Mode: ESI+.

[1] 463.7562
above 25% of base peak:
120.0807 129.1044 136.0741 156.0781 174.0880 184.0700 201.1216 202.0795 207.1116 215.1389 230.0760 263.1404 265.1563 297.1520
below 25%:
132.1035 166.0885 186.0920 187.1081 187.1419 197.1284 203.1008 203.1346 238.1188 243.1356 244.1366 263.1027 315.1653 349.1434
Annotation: Low-mass fragments fit 120.0807 C8H10N+. Eluted at 3.0 min.

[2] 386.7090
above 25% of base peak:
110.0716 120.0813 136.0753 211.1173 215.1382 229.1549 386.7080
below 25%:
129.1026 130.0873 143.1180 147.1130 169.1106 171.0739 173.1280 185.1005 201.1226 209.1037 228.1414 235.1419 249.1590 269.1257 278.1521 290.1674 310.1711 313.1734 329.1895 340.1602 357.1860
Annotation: Low-mass fragments fit 143.1180 C7H15N2O+, 129.1026 C6H13N2O+, 120.0813 C8H10N+. Eluted at 3.2 min.

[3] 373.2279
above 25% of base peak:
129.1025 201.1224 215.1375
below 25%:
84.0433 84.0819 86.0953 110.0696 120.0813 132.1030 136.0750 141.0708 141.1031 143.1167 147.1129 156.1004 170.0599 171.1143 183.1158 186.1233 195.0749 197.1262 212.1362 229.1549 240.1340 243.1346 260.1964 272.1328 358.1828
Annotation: Low-mass fragments fit 129.1025 C6H13N2O+, 120.0813 C8H10N+. Eluted at 3.0 min.

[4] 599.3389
above 25% of base peak:
397.2069 [C18H29N4O6+] 599.3378 [C27H47N6O9+ precursor]
below 25%:
129.1040 211.1420 [C9H17N5O+•] 215.1358 229.1560 [C14H19N3+•] 242.1483 [C9H18N6O2+•] 244.1300 [C10H18N3O4+] 268.1680 284.1243 [C12H18N3O5+] 284.1980 299.1723 300.1531 313.1924 [C19H25N2O2+] 317.1816 [C13H25N4O5+] 369.2086 [C12H29N6O7+] 370.2058 [C15H32NO9+] 398.2107 412.2587 [C24H34N3O3+] 430.2666 [C19H36N5O6+] 455.2933 482.2937 483.2936 486.2527 [C21H36N5O8+] 487.2581 510.2928 [C24H40N5O7+] 511.2965 597.3137
Annotation: Likely formula C27H46N6O9 ([M+H]+, ion C27H47N6O9+). This scan alone may not settle the call. Estimated probability 0.75. Eluted at 3.3 min.

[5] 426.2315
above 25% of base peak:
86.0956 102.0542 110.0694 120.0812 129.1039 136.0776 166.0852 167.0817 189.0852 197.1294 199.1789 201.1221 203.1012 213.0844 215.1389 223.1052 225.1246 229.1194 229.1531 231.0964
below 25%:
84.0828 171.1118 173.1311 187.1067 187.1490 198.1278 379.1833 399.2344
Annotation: Low-mass fragments fit 120.0812 C8H10N+, 102.0542 C4H8NO2+, 86.0956 C5H12N+. Eluted at 3.1 min.

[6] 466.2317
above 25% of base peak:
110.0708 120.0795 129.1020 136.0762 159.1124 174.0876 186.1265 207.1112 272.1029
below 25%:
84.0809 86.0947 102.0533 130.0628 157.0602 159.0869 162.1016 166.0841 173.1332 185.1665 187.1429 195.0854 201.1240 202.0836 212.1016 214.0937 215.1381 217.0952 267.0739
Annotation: Low-mass fragments fit 173.1332 C13H17+, 162.1016 C9H12N3+, 157.0602 C6H9N2O3+, 136.0762 C8H10NO+, 110.0708 C5H8N3+, 84.0809 C5H10N+. Eluted at 3.2 min.

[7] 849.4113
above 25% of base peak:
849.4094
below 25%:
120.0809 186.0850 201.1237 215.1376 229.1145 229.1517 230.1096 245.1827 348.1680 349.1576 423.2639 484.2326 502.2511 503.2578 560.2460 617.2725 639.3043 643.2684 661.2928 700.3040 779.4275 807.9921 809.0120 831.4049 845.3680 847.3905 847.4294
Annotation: Precursor loses H2O to 831.4049. Low-mass fragments fit 120.0809 C8H10N+. Eluted at 3.3 min.

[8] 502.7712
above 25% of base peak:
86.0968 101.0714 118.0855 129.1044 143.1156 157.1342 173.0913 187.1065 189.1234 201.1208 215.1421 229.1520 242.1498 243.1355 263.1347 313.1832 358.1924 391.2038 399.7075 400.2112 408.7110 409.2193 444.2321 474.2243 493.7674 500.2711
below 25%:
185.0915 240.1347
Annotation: Low-mass fragments fit 173.0913 C7H13N2O3+, 157.1342 C8H17N2O+, 118.0855 C5H12NO2+, 101.0714 C4H9N2O+, 86.0968 C5H12N+. Eluted at 3.0 min.

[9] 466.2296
above 25% of base peak:
110.0718 [C5H8N3+] 120.0808 [C8H10N+] 129.1013 [C6H13N2O+] 136.0780 215.1370
below 25%:
84.0440 [C4H6NO+] 86.0958 [C5H12N+] 112.0852 141.1010 159.0901 173.1265 174.0854 184.0724 185.0594 [C12H9O2+] 187.1082 [C8H15N2O3+] 197.1264 [C8H15N5O+•] 199.0762 [C13H11O2+] 199.1061 [C7H13N5O2+•] 207.1133 [C11H15N2O2+] 214.0956 [C9H14N2O4+•] 227.1046 [C13H13N3O+•] 244.1286 [C10H18N3O4+] 252.1102 253.1647 267.1046 282.1085 [C12H16N3O5+] 424.1489 454.2378
Annotation: Likely formula C21H31N5O7 ([M+H]+, ion C21H32N5O7+). This scan alone may not settle the call. Estimated probability 0.81. Eluted at 3.1 min.
Chance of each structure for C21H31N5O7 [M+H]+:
- CC(C)C(NC(=O)C(Cc1ccccc1)NC(=O)C(CO)NC(=O)C(N)CC(N)=O)C(=O)O (in silico), p=0.12
- not listed, p=0.88

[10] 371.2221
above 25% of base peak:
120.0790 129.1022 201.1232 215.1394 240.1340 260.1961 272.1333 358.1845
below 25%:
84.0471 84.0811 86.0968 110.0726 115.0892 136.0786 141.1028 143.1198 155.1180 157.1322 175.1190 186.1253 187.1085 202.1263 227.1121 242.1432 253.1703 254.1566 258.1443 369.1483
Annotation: Low-mass fragments fit 155.1180 C8H15N2O+, 141.1028 C7H13N2O+, 129.1022 C6H13N2O+, 86.0968 C5H12N+, 84.0811 C5H10N+. Eluted at 3.0 min.

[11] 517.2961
above 25% of base peak:
84.0465 110.0708 [C5H8N3+] 120.0797 [C8H10N+] 129.1017 [C6H13N2O+] 136.0771 141.0661 [C6H9N2O2+] 158.0940 173.1301 183.1111 [C7H13N5O+•] 186.0867 [C7H12N3O3+] 197.1276 [C10H17N2O2+] 201.1240 [C9H17N2O3+] 215.1357 226.1165 227.1049 229.1166 [C8H15N5O3+•] 229.1544 [C11H21N2O3+] 242.1132 [C10H16N3O4+] 243.1280 252.0966 [C11H14N3O4+] 269.1236 269.1576 [C7H21N6O5+] 272.1602 [C12H22N3O4+] 287.1384 297.1563 [C13H21N4O4+] 341.1833
below 25%:
159.0894 231.1168 [C18H15+]
Annotation: Likely formula C22H40N6O8 ([M+H]+, ion C22H41N6O8+). This scan alone may not settle the call. Estimated probability 0.81. Eluted at 3.1 min.

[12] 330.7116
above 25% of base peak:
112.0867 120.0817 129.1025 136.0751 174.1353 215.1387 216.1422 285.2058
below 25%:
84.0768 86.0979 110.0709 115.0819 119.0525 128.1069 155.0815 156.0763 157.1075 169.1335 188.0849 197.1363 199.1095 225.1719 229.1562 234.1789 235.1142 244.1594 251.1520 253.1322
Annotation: Low-mass fragments fit 129.1025 C6H13N2O+, 128.1069 C7H14NO+, 112.0867 C5H10N3+, 110.0709 C5H8N3+. Eluted at 3.2 min.

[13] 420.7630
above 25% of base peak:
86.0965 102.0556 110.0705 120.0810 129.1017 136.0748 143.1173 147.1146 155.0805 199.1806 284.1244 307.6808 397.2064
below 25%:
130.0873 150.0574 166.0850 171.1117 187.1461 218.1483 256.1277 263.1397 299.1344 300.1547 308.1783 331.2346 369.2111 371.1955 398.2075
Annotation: Low-mass fragments fit 120.0810 C8H10N+, 110.0705 C5H8N3+, 102.0556 C4H8NO2+, 86.0965 C5H12N+. Eluted at 3.3 min.

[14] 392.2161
above 25% of base peak:
84.0818 86.0963 [C5H12N+] 120.0810 [C8H10N+] 124.0869 [C6H10N3+] 127.0866 [C6H11N2O+] 129.1022 [C6H13N2O+] 136.0739 175.0903 229.1553 [C11H21N2O3+]
below 25%:
91.0545 [C7H7+] 102.0567 104.0537 110.0663 112.0846 113.0726 119.0499 [C8H7O+] 130.0683 132.1007 143.1157 183.1151 183.1495 [C10H19N2O+] 189.1216 202.1243 212.1027 [C9H14N3O3+] 225.1719 233.1250 235.1205 [C13H17NO3+•] 253.1604
Annotation: Likely formula C20H29N3O5 ([M+H]+, ion C20H30N3O5+). This scan alone may not settle the call. Estimated probability 0.75. Eluted at 3.2 min.
Chance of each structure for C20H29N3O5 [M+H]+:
- Tyr-Pro-Ile, CCC(C)C(NC(=O)C1CCCN1C(=O)C(N)Cc1ccc(O)cc1)C(=O)O, p=0.15
- Tyr-Pro-Leu, CC(C)CC(NC(=O)C1CCCN1C(=O)C(N)Cc1ccc(O)cc1)C(=O)O, p=0.08
- not listed, p=0.77

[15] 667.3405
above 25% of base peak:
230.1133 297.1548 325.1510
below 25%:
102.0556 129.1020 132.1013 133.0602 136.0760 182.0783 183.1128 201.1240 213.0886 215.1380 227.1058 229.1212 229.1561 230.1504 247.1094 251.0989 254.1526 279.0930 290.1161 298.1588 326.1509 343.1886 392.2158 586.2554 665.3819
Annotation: Low-mass fragments fit 136.0760 C8H10NO+, 102.0556 C4H8NO2+. Eluted at 3.2 min.

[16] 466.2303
above 25% of base peak:
120.0806 [C8H10N+] 157.0607 [C6H9N2O3+] 174.0870 [C6H12N3O3+] 207.1116
below 25%:
84.0815 [C5H10N+] 86.0965 [C5H12N+] 121.0836 129.0662 [C5H9N2O2+] 129.1026 [C6H13N2O+] 130.0647 [C9H8N+] 136.0749 [C8H10NO+] 156.0786 159.0925 [C10H11N2+] 169.0757 [C11H9N2+] 170.0593 [C11H8NO+] 172.0762 [C11H10NO+] 184.0703 185.0556 [C7H9N2O4+] 186.1237 [C8H16N3O2+] 202.0811 [C7H12N3O4+] 214.0970 [C12H12N3O+] 215.1407 [C13H17N3+•] 217.0981 [C12H13N2O2+] 235.1100 244.0934 [C9H14N3O5+] 245.0911 [C13H13N2O3+] 272.1038 287.1046
Annotation: Likely formula C21H31N5O7 ([M+H]+, ion C21H32N5O7+). Estimated probability 0.89. Eluted at 3.3 min.
Chance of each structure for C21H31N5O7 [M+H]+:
- CC(C)C(NC(=O)C(Cc1ccccc1)NC(=O)C(CO)NC(=O)C(N)CC(N)=O)C(=O)O (in silico), p=0.15
- not listed, p=0.85

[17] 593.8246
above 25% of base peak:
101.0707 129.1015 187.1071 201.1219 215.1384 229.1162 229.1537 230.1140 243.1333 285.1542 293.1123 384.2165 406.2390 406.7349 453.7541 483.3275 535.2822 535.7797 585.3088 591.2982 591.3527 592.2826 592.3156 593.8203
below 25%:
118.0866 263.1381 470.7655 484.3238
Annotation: Low-mass fragments fit 118.0866 C5H12NO2+, 101.0707 C4H9N2O+. Eluted at 3.2 min.

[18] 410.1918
above 25% of base peak:
84.0808 [C5H10N+] 86.0959 [C5H12N+] 110.0711 [C5H8N3+] 120.0820 129.1026 [C6H13N2O+] 136.0745 141.1026 [C7H13N2O+] 156.1006 165.0542 [C9H9O3+] 201.1223 [C9H17N2O3+]
below 25%:
84.0438 [C4H6NO+] 102.0560 112.0854 119.0495 [C8H7O+] 123.0430 127.0468 138.0918 [C8H12NO+] 160.0736 169.0971 [C8H13N2O2+] 182.0794 184.1095 186.1236 [C8H16N3O2+] 187.1056 197.1261 202.1208 251.0984 297.1515 315.1694 [C18H23N2O3+]
Annotation: The ion is C19H28N3O7+. Likely class: Polypeptides. Estimated probability 0.94. Eluted at 3.2 min.

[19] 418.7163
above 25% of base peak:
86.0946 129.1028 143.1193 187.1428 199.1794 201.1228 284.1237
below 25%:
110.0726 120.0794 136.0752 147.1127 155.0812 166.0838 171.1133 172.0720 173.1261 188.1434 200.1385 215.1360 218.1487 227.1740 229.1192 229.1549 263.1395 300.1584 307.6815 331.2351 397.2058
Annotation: Low-mass fragments fit 147.1127 C6H15N2O2+, 129.1028 C6H13N2O+. Eluted at 3.2 min.

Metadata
Organism or sample type: Homo sapiens
Instrument: maXis
Material: sputum
Extract: ethyl acetate and methanol
Method: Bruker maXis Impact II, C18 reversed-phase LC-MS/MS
Clinical group: cystic fibrosis
Data set: Longitudinal CF Sputum Samples
Repository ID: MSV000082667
